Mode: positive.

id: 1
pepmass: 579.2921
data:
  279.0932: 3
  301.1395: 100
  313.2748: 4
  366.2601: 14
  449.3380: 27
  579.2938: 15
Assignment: Ion formula probably C32H44NaO8+. A better scan would help confirm this. (p = 0.84). It comes off at 450 s.

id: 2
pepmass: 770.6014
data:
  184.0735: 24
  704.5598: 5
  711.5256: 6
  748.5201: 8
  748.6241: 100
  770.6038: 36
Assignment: Ion formula probably C42H86NNaO7P+. Another ion of the same compound would help confirm this. Some main peaks are unassigned, so the spectrum may be mixed. It comes off at 451 s.

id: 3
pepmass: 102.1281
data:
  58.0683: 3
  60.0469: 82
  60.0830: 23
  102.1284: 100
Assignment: Ion formula probably C6H16N+. Some main peaks are unassigned, so the spectrum may be mixed. It comes off at 452 s.

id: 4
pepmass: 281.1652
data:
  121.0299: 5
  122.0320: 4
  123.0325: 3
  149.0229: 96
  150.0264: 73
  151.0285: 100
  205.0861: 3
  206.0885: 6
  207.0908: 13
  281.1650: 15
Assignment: Ion formula probably C16H23O4+. What was isolated is the M+2 isotope of that ion. It comes off at 452 s.

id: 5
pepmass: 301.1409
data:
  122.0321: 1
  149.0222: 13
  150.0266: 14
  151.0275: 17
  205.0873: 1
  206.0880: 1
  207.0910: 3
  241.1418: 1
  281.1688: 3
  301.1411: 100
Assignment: Ion formula C16H22NaO4+; adduct and structure open. It comes off at 452 s.

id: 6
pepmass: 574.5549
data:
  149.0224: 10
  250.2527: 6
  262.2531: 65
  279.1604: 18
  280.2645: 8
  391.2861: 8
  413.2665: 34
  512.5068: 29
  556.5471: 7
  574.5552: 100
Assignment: Ion formula C38H72NO2+; adduct and structure open. A better scan would help confirm this. It comes off at 453 s.

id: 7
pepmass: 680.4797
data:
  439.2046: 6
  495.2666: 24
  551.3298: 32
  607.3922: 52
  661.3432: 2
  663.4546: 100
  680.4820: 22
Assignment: Mass differences fit NH3 to 663.4546. Fragment formulas: 663.4546 C42H64O4P+, 607.3922 C38H56O4P+, 551.3298 C34H48O4P+. [M+NH4]+ of C42H63O4P; best candidate, uncertain: Tris(2,4-di-tert-butylphenyl)phosphate, CC(C)(C)c1ccc(OP(=O)(Oc2ccc(C(C)(C)C)cc2C(C)(C)C)Oc2ccc(C(C)(C)C)cc2C(C)(C)C)c(C(C)(C)C)c1. (p = 0.62). It comes off at 454 s.
Structure candidates for C42H63O4P [M+NH4]+, most likely first: 0.62 Tris(2,4-di-tert-butylphenyl)phosphate, CC(C)(C)c1ccc(OP(=O)(Oc2ccc(C(C)(C)C)cc2C(C)(C)C)Oc2ccc(C(C)(C)C)cc2C(C)(C)C)c(C(C)(C)C)c1; 0.04 tris(3,5-ditert-butylphenyl) phosphate, CC(C)(C)c1cc(OP(=O)(Oc2cc(C(C)(C)C)cc(C(C)(C)C)c2)Oc2cc(C(C)(C)C)cc(C(C)(C)C)c2)cc(C(C)(C)C)c1; 0.34 none of these

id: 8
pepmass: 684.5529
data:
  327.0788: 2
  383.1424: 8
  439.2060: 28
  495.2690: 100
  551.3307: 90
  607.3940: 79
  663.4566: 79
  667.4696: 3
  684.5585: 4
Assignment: Ion formula probably C43H74NO5+. A better scan would help confirm this. Some main peaks are unassigned, so the spectrum may be mixed. It comes off at 454 s.

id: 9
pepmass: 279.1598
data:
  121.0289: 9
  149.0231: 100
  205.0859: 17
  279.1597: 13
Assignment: Peaks explained: 205.0859 C12H13O3+, 149.0231 C8H5O3+, 121.0289 C7H5O2+. Likely formula C16H22O4 ([M+H]+, ion C16H23O4+). (p = 0.90). It comes off at 455 s.
Structure candidates for C16H22O4 [M+H]+, most likely first: 0.30 Octyl hydrogen phthalate, CCCCCCCCOC(=O)c1ccccc1C(=O)O; 0.12 Dibutyl phthalate, CCCCOC(=O)c1ccccc1C(=O)OCCCC; 0.06 Diisobutyl phthalate, CC(C)COC(=O)c1ccccc1C(=O)OCC(C)C; 0.04 Butyl isobutyl phthalate, CCCCOC(=O)c1ccccc1C(=O)OCC(C)C; 0.48 none of these

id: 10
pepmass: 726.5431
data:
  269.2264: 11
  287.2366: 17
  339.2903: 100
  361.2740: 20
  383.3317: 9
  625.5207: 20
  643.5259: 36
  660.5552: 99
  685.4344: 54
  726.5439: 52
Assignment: Ion formula C39H78NNaO7P+; adduct and structure open. Another ion of the same compound would help confirm this. It comes off at 455 s.

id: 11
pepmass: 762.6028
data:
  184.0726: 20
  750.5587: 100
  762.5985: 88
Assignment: Ion formula probably C42H85NO8P+. It comes off at 456 s.

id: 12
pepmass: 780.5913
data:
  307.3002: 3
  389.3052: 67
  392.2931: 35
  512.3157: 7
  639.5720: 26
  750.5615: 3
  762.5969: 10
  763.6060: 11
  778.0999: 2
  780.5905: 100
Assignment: Mass differences fit C2H8NO4P to 639.5720. A weak lead: PE O-40:5, C45H82NO7P, [M+H]+. (p = 0.52). It comes off at 456 s.

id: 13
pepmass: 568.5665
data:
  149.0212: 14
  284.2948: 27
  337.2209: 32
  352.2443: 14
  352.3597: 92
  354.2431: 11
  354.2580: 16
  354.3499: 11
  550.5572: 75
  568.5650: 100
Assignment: Mass differences fit H2O to 550.5572. Assigned ions: 550.5572 C36H72NO2+, 284.2948 C18H38NO+. Ion formula C36H74NO3+; adduct and structure open. It comes off at 457 s.

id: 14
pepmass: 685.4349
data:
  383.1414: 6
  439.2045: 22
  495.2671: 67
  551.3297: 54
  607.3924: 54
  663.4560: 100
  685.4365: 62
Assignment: Fragments: 551.3297 C34H48O4P+, 495.2671 C30H40O4P+. [M+Na]+ of C42H63O4P; best candidate, uncertain: Tris(2,4-di-tert-butylphenyl)phosphate, CC(C)(C)c1ccc(OP(=O)(Oc2ccc(C(C)(C)C)cc2C(C)(C)C)Oc2ccc(C(C)(C)C)cc2C(C)(C)C)c(C(C)(C)C)c1. (p = 0.63). It comes off at 458 s.
Structure candidates for C42H63O4P [M+Na]+, most likely first: 0.63 Tris(2,4-di-tert-butylphenyl)phosphate, CC(C)(C)c1ccc(OP(=O)(Oc2ccc(C(C)(C)C)cc2C(C)(C)C)Oc2ccc(C(C)(C)C)cc2C(C)(C)C)c(C(C)(C)C)c1; 0.05 tris(3,5-ditert-butylphenyl) phosphate, CC(C)(C)c1cc(OP(=O)(Oc2cc(C(C)(C)C)cc(C(C)(C)C)c2)Oc2cc(C(C)(C)C)cc(C(C)(C)C)c2)cc(C(C)(C)C)c1; 0.32 none of these

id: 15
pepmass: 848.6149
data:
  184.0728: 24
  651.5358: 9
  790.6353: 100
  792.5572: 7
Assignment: Assigned ions: 792.5572 C45H79NO8P+, 184.0728 C5H15NO4P+. Ion formula probably C49H87NO8P+. It comes off at 459 s.

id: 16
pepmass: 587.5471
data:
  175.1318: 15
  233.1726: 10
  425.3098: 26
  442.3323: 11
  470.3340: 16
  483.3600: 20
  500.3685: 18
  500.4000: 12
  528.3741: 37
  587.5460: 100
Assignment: Ion formula C36H72N2NaO2+; adduct and structure open. Another ion of the same compound would help confirm this. Some main peaks are unassigned, so the spectrum may be mixed. It comes off at 460 s.

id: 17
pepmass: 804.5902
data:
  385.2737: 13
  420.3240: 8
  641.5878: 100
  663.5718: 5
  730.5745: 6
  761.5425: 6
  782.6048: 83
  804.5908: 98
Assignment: Fragments: 761.5425 C43H79NaO7P+, 641.5878 C43H77O3+, 385.2737 C25H37O3+. Likely the lipid PE O-40:4 (C45H84NO7P, [M+Na]+). (p = 0.80). It comes off at 461 s.

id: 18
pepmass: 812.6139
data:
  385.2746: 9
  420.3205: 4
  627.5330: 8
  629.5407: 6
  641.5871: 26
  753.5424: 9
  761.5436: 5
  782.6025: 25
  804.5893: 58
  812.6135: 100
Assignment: Mass differences fit CH2O to 782.6025, C3H9N to 753.5424. Peaks explained: 782.6025 C43H86NNaO7P+, 753.5424 C41H79NaO8P+, 385.2746 C25H37O3+. Ion formula C44H88NNaO8P+; adduct and structure open. Likely class: Glycerophospholipids. (p = 0.94). It comes off at 461 s.

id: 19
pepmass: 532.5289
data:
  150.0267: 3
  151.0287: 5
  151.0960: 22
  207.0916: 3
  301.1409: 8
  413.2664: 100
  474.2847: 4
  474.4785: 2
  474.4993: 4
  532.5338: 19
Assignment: Ion formula probably C32H70NO4+. A better scan would help confirm this. Some main peaks are unassigned, so the spectrum may be mixed. It comes off at 463 s.

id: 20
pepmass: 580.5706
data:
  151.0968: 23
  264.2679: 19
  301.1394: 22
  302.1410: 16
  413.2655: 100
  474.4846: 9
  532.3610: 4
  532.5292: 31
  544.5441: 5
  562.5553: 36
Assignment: Ion formula probably C37H74NO3+. A better scan would help confirm this. Some main peaks are unassigned, so the spectrum may be mixed. It comes off at 463 s.

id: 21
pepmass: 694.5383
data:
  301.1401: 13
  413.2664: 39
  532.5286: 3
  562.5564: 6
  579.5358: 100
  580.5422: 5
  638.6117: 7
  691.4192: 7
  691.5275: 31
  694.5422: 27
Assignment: Ion formula probably C37H77NO8P+. A better scan would help confirm this. It comes off at 463 s.

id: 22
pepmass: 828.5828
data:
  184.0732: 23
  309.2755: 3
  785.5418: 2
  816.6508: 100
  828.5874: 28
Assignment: Ion formula probably C47H84NNaO7P+. Another ion of the same compound would help confirm this. Some main peaks are unassigned, so the spectrum may be mixed. It comes off at 464 s.

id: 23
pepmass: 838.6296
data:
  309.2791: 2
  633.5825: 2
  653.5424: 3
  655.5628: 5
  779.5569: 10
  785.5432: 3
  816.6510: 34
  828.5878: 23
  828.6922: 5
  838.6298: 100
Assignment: Mass differences fit C3H9N to 779.5569. Main product ions: 779.5569 C43H81NaO8P+, 309.2791 C20H37O2+. Ion formula probably C46H90NNaO8P+. It comes off at 464 s.

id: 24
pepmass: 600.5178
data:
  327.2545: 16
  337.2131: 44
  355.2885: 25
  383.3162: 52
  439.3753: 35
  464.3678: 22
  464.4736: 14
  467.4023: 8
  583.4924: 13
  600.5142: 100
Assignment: Mass differences fit NH3 to 583.4924. Fragment formulas: 583.4924 C35H67O6+, 439.3753 C27H51O4+, 383.3162 C23H43O4+. Ion formula C35H70NO6+; adduct and structure open. It comes off at 465 s.

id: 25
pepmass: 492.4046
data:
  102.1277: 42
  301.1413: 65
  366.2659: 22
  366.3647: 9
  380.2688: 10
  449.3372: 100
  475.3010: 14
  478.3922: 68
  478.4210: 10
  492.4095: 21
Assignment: Ion formula probably C30H54NO4+. A better scan would help confirm this. Some main peaks are unassigned, so the spectrum may be mixed. It comes off at 468 s.

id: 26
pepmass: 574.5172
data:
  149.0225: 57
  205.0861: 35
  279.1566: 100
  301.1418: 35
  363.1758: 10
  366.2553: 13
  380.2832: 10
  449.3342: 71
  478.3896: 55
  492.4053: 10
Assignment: Ion formula C35H69NNaO3+; adduct and structure open. Another ion of the same compound would help confirm this. It comes off at 468 s.

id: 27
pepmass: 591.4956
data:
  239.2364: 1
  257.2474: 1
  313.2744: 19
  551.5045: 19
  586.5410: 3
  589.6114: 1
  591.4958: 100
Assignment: Peaks explained: 551.5045 C35H67O4+, 313.2744 C19H37O3+. Ion formula probably C35H68NaO5+. It comes off at 469 s.

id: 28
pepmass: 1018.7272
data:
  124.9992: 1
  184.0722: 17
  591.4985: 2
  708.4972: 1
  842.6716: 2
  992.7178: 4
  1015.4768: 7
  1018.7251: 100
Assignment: Fragments: 591.4985 C37H67O5+, 184.0722 C5H15NO4P+, 124.9992 C2H6O4P+. Likely the lipid PC 54:12 (C62H100NO8P, [M+H]+). (p = 0.88). It comes off at 469 s.

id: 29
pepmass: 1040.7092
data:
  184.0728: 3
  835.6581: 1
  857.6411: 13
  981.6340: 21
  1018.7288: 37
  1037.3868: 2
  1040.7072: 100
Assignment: Mass differences fit C3H9N to 981.6340. Ion formula C62H100NNaO8P+; adduct and structure open. It comes off at 469 s.

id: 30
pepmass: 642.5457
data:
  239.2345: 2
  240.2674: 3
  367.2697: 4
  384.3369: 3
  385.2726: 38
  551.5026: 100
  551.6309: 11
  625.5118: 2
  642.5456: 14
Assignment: Ion formula probably C41H72NO4+. It comes off at 471 s.

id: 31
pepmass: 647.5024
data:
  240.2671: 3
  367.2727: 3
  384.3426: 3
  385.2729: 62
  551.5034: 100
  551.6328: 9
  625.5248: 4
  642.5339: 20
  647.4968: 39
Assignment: Likely inorganic or metal-containing ion. (p = 0.80). It comes off at 471 s.

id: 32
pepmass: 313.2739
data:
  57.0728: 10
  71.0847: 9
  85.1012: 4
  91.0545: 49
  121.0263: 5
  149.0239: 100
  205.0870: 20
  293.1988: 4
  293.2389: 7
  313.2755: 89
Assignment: Assigned ions: 91.0545 C7H7+, 85.1012 C6H13+, 71.0847 C5H11+. Ion formula C19H37O3+; adduct and structure open. Possibly formed in the source. It comes off at 473 s.

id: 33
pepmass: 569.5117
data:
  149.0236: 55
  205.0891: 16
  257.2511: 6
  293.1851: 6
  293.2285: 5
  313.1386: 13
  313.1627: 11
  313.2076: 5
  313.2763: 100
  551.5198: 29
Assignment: Ion formula C35H69O5+; adduct and structure open. A better scan would help confirm this. It comes off at 473 s.

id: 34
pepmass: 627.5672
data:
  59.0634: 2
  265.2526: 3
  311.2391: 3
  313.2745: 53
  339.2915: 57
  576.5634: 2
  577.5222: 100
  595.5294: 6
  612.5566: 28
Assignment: Ion formula C37H75N2O5+; adduct and structure open. Another ion of the same compound would help confirm this. It comes off at 473 s.

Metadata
Organism or sample type: Mus musculus
Genotype: ABCA1/ABCG1 double knockout, macrophage specific (LysM Cre)
Sex: female
Material: retinal tissue
Method: QTOF positive mode
Time: 1 year old
Title: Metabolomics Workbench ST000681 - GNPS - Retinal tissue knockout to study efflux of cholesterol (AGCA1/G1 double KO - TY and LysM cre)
Keywords: Metabolomics Workbench, ST000681, MS analysis
